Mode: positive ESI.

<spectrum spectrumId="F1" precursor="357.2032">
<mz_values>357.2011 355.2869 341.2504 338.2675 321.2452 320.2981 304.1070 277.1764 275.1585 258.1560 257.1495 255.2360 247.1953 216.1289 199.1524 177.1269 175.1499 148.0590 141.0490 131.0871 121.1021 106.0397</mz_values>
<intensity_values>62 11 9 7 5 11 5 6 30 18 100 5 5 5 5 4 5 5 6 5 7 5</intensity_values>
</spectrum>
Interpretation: Best ion formula, uncertain: C20H30NaO4+. (p = 0.83). RT 285 s.
Peaks: 177.1269: C12H17O+; 257.1495: C15H22NaO2+; 277.1764: C15H26NaO3+; 357.2011: C20H30NaO4+ (precursor)
Candidates for C20H30O4 [M+Na]+, with the chance of each: Lapidine, CC=C(C)C(=O)OC1CC(C)=CC(=O)C2(C)CCC(O)(C(C)C)C12 (0.15); Crispanone, CC=C(C)C(=O)OC1C=C(C)CCC2(O)C(C(C)C)CC(=O)C12C (0.07); none of these (0.78)

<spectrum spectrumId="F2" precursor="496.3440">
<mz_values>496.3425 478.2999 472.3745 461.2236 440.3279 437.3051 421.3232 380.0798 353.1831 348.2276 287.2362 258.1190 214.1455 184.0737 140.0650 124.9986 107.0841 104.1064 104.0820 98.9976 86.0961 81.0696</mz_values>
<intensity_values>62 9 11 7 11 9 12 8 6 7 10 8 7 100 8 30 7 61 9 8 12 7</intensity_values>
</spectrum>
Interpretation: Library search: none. Formula: undetermined. Small ions: 104.1064 C5H14NO+, 104.0820 C3H10N3O+, 86.0961 C5H12N+, 81.0696 C6H9+. RT 290 s.

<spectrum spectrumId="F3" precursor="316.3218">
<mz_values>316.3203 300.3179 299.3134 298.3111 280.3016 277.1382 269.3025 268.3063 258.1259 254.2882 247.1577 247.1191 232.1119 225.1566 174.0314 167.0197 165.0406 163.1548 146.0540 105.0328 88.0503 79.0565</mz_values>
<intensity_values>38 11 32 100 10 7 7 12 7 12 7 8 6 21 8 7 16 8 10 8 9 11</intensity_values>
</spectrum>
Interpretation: Likely formula C19H41NO2 ([M+H]+, ion C19H42NO2+). RT 291 s.

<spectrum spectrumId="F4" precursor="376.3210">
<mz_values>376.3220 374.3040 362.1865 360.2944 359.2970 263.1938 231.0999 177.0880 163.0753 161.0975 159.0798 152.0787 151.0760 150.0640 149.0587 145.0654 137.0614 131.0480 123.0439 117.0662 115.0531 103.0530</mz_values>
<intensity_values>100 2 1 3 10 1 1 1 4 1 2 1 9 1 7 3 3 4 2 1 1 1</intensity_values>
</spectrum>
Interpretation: Ion formula C24H42NO2+; adduct and structure open. Likely class: Carboxylic acids and derivatives. (p = 1.00). RT 292 s.
Peaks: 103.0530: C8H7+; 115.0531: C9H7+; 123.0439: C7H7O2+; 131.0480: C9H7O+; 145.0654: C10H9O+; 149.0587: C9H9O2+; 151.0760: C9H11O2+; 159.0798: C11H11O+; 163.0753: C10H11O2+; 376.3220: C24H42NO2+ (precursor)

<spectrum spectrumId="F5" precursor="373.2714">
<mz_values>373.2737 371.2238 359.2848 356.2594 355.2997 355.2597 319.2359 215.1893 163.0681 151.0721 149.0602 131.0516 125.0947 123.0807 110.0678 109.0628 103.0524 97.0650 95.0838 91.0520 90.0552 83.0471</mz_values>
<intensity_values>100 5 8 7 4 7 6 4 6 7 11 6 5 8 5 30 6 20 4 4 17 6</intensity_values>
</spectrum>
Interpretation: Best ion formula, uncertain: C24H37O3+. A better scan would help confirm this. RT 294 s.

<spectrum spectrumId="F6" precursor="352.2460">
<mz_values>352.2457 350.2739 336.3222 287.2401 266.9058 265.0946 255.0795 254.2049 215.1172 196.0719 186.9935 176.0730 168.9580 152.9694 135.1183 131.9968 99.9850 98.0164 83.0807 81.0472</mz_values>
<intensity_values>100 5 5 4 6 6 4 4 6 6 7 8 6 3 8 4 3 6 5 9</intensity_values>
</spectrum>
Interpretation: Ion formula C18H35NNaO4+; adduct and structure open. This ion alone may not settle the call. RT 295 s.

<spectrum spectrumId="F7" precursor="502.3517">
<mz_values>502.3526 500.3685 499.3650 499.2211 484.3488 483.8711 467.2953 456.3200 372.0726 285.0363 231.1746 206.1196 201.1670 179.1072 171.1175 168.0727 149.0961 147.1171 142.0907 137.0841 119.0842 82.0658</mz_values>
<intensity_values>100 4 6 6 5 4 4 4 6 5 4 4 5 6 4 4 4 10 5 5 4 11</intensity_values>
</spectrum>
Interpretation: Best ion formula, uncertain: C30H48NO5+. RT 297 s.

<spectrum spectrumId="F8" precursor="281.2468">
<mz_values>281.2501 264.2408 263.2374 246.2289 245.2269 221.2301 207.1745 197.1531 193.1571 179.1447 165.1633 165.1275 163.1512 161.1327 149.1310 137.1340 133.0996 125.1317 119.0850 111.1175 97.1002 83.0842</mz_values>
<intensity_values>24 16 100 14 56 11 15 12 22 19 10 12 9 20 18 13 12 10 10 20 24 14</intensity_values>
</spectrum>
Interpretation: Likely formula C18H32O2 ([M+H]+, ion C18H33O2+). Likely class: Fatty Acyls. (p = 0.82). RT 304 s.
Peaks: 83.0842: C6H11+; 97.1002: C7H13+; 111.1175: C8H15+; 119.0850: C9H11+; 125.1317: C9H17+; 133.0996: C10H13+; 149.1310: C11H17+; 165.1275: C11H17O+; 165.1633: C12H21+; 193.1571: C13H21O+; 197.1531: C12H21O2+; 207.1745: C14H23O+; 245.2269: C18H29+; 263.2374: C18H31O+

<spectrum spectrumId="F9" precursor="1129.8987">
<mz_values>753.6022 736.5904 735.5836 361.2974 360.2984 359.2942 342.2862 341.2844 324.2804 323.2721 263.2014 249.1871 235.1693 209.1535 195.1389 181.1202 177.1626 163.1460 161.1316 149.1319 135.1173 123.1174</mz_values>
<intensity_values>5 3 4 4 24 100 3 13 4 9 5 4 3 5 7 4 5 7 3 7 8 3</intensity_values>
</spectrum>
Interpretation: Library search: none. Formula: undetermined. Small ions: 149.1319 C11H17+, 135.1173 C10H15+. RT 314 s.

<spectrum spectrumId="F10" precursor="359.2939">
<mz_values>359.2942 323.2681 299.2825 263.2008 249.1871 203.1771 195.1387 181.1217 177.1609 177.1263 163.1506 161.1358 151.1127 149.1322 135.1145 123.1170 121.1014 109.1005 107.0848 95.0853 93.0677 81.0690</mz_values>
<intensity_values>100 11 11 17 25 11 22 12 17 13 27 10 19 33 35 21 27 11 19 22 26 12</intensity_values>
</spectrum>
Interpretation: Ion formula C24H39O2+; adduct and structure open. RT 315 s.

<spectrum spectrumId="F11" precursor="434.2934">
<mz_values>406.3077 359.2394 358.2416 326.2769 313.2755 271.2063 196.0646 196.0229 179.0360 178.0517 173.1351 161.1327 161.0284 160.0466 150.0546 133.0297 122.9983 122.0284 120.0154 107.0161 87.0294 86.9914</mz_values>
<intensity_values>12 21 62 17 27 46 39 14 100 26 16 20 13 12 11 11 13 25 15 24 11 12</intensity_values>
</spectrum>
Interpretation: Likely formula C22H43NO5S ([M+H]+, ion C22H44NO5S+). Likely class: Carboxylic acids and derivatives. (p = 0.84). RT 319 s.
Peaks: 107.0161: C3H7O2S+; 150.0546: C8H8NO2+; 161.0284: C9H7NS+•; 161.1327: C12H17+; 173.1351: C10H21S+; 178.0517: C6H12NO3S+; 179.0360: C6H11O4S+; 196.0646: C6H14NO4S+; 358.2416: C19H36NO3S+
Candidates for C22H43NO5S [M+H]+, with the chance of each: CCCCCCCCCCCCCCCC(=O)NC(CSCC(O)CO)C(=O)O (0.45); CCCCCCCCCCCCCCCC(=O)NC(CSC(CO)CO)C(=O)O (0.05); none of these (0.50)

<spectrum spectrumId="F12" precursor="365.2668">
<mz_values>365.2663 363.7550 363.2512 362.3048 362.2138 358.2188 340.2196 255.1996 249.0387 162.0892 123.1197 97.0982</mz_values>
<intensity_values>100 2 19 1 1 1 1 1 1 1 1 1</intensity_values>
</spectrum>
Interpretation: Likely formula C20H38O4 ([M+Na]+, ion C20H38NaO4+). RT 319 s.

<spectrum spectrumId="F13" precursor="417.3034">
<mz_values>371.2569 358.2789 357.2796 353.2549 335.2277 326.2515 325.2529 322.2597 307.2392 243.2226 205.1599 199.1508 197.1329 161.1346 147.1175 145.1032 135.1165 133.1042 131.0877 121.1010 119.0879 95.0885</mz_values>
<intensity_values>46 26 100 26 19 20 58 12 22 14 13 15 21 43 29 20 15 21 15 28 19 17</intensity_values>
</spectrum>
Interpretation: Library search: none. Formula: undetermined. Losses from the precursor: C2H4O2 to 357.2796. Small ions: 147.1175 C11H15+, 135.1165 C10H15+, 121.1010 C9H13+. RT 323 s.

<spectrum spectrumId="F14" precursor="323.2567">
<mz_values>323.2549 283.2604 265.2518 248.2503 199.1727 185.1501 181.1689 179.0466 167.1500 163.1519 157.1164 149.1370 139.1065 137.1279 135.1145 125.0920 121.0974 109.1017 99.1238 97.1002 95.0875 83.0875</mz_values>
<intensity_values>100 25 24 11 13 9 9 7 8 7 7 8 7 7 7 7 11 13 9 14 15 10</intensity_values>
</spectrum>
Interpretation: Best ion formula, uncertain: C20H35O3+. RT 328 s.

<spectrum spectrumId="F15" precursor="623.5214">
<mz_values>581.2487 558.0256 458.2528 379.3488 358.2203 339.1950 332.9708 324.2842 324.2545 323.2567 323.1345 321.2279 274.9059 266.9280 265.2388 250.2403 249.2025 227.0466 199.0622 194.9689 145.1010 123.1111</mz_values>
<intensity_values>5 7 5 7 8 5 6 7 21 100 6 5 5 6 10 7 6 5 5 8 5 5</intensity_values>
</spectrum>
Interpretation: Ion formula C36H72NaO6+; adduct and structure open. A better scan would help confirm this. (p = 0.94). RT 331 s.
Peaks: 145.1010: C11H13+; 321.2279: C16H33O6+

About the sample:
Organism: Homo sapiens
Instrument: maXis
Method: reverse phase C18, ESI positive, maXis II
Material: feces
Extract: methanol-water (1:1)
Clinical group: healthy
Data set: twin study
MassIVE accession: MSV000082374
